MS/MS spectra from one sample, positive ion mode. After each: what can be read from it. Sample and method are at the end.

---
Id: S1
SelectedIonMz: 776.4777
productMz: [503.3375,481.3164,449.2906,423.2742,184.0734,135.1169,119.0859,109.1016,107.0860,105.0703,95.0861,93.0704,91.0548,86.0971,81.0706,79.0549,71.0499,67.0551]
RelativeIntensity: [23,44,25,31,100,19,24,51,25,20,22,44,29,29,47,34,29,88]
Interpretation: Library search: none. No formula scored well. By mass alone: 135.1169 C10H15+, 119.0859 C9H11+, 109.1016 C8H13+, 107.0860 C8H11+, 105.0703 C8H9+, 95.0861 C7H11+, 93.0704 C7H9+, 91.0548 C7H7+, 86.0971 C5H12N+, 81.0706 C6H9+. Collision energy 27.5.

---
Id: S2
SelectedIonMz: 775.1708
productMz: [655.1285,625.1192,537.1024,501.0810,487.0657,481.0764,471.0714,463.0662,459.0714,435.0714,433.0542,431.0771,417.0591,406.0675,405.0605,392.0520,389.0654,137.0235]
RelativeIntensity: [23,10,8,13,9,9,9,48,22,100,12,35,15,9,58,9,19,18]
ann: ["C31H27O16+","C30H25O15+","C27H21O12+","C27H17O10+","C26H15O10+","C24H17O11+","C26H15O9+","C24H15O10+","C25H15O9+","C23H15O9+",null,"C24H15O8+",null,null,"C22H13O8+",null,"C22H13O7+","C7H5O3+"]
Interpretation: Likely formula C35H34O20 ([M+H]+, ion C35H35O20+). Confidence 0.85. Collision energy 27.5.

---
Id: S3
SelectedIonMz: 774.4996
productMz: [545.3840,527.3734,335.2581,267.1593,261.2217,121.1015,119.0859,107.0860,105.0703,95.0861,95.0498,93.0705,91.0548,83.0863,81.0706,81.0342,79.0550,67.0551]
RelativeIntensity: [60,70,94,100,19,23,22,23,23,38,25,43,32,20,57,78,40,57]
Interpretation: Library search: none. No formula scored well. By mass alone: 121.1015 C9H13+, 119.0859 C9H11+, 107.0860 C8H11+, 105.0703 C8H9+, 95.0861 C7H11+, 95.0498 C6H7O+, 93.0705 C7H9+, 91.0548 C7H7+. Collision energy 27.5.

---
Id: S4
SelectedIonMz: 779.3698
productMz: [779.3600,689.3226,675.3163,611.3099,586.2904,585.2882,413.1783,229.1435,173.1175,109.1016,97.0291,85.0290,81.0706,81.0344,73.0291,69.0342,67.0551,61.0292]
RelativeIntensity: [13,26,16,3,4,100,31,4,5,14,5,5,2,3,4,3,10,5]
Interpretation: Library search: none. No formula scored well. By mass alone: 109.1016 C8H13+, 85.0290 C4H5O2+. Collision energy 27.5.

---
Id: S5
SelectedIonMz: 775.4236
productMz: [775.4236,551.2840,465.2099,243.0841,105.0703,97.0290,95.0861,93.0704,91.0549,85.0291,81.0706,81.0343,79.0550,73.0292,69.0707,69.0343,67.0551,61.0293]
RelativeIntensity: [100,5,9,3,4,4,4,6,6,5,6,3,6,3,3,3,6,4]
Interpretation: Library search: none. No formula scored well. By mass alone: 105.0703 C8H9+, 97.0290 C5H5O2+, 95.0861 C7H11+, 93.0704 C7H9+, 91.0549 C7H7+, 85.0291 C4H5O2+. Collision energy 27.5.

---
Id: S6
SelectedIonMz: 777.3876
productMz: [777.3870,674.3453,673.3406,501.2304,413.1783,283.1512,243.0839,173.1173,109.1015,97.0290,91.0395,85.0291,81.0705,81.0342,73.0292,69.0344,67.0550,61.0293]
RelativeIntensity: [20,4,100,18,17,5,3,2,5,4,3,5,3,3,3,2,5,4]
ann: ["C35H62NaO17+ precursor",null,"C31H54NaO14+","C22H38NaO11+","C18H30NaO9+","C13H24NaO5+",null,null,"C8H13+","C5H5O2+",null,"C4H5O2+",null,null,null,null,"C5H7+","C2H5O2+"]
Interpretation: Tentative composition C35H62NaO17+. Confidence 0.59. Collision energy 27.5.

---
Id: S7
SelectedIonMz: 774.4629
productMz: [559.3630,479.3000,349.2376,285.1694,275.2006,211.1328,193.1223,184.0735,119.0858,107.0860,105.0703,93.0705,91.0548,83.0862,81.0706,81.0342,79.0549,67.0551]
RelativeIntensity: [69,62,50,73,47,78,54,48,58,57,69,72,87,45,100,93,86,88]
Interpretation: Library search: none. No formula scored well. By mass alone: 119.0858 C9H11+, 107.0860 C8H11+, 105.0703 C8H9+, 93.0705 C7H9+, 91.0548 C7H7+, 83.0862 C6H11+, 81.0706 C6H9+, 81.0342 C5H5O+. Collision energy 27.5.

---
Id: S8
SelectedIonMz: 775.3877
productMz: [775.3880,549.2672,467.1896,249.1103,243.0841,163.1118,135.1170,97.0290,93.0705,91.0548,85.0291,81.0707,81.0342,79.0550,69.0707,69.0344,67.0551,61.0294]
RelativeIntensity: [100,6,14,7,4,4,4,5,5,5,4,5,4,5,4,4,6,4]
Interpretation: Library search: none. No formula scored well. By mass alone: 163.1118 C11H15O+, 135.1170 C10H15+, 97.0290 C5H5O2+, 93.0705 C7H9+, 91.0548 C7H7+, 85.0291 C4H5O2+. Collision energy 27.5.

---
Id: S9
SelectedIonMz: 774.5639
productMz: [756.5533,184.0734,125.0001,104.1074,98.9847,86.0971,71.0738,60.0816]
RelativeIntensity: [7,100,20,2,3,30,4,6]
ann: ["C42H79NO8P+","C5H15NO4P+","C2H6O4P+",null,null,"C5H12N+",null,"C3H10N+"]
Interpretation: Likely formula C42H80NO9P ([M+H]+, ion C42H81NO9P+). Likely class: Glycerophospholipids. Confidence 0.87. Collision energy 27.5.

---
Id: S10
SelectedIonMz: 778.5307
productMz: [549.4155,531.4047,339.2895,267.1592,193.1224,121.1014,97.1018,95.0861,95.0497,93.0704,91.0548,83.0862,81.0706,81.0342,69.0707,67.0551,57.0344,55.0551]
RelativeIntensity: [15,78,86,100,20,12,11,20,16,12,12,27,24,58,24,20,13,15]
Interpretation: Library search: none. No formula scored well. By mass alone: 121.1014 C9H13+, 97.1018 C7H13+, 95.0861 C7H11+, 95.0497 C6H7O+, 93.0704 C7H9+, 91.0548 C7H7+, 83.0862 C6H11+, 81.0342 C5H5O+. Collision energy 27.5.

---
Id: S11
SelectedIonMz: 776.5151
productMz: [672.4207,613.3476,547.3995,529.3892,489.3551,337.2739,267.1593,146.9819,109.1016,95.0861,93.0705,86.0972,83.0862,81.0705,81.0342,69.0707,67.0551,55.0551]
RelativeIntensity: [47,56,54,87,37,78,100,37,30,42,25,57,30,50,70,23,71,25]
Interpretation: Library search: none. No formula scored well. By mass alone: 109.1016 C8H13+, 95.0861 C7H11+, 93.0705 C7H9+, 81.0705 C6H9+. Collision energy 27.5.

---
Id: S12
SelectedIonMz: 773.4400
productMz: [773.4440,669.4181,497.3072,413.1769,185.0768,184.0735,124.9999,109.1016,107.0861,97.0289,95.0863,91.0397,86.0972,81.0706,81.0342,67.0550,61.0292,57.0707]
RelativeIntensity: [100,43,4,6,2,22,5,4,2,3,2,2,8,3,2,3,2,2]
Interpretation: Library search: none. No formula scored well. By mass alone: 109.1016 C8H13+, 97.0289 C5H5O2+. Collision energy 27.5.

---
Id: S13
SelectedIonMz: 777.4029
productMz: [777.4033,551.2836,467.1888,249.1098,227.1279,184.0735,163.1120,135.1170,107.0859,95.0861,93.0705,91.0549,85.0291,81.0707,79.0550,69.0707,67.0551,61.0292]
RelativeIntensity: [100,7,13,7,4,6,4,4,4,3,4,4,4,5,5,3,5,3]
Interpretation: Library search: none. No formula scored well. By mass alone: 163.1120 C11H15O+, 135.1170 C10H15+, 107.0859 C8H11+, 95.0861 C7H11+, 93.0705 C7H9+, 91.0549 C7H7+, 85.0291 C4H5O2+. Collision energy 27.5.

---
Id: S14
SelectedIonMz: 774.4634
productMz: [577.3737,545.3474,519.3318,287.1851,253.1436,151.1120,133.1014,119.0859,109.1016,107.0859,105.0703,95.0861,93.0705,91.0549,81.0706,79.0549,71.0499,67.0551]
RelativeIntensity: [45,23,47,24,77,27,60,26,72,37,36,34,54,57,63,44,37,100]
ann: ["C33H53O8+",null,"C30H47O7+","C15H27O5+","C14H21O4+","C10H15O+","C10H13+","C9H11+","C8H13+","C8H11+","C8H9+","C7H11+","C7H9+","C7H7+","C6H9+","C6H7+","C4H7O+","C5H7+"]
Interpretation: Tentative composition C39H68NO14+. Confidence 0.63. Collision energy 27.5.

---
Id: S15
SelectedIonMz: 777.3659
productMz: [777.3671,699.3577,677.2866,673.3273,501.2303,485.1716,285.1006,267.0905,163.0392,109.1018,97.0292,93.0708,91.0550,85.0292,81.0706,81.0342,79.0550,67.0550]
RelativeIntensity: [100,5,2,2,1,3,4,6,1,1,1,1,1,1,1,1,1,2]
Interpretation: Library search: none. No formula scored well. By mass alone: 109.1018 C8H13+, 81.0342 C5H5O+. Collision energy 27.5.

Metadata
Species named by the depositors: Coffea arabica
MS platform: Q Exactive
Data set: Reference metabolome of Coffea arabica, several tissues, redundant spectra removed
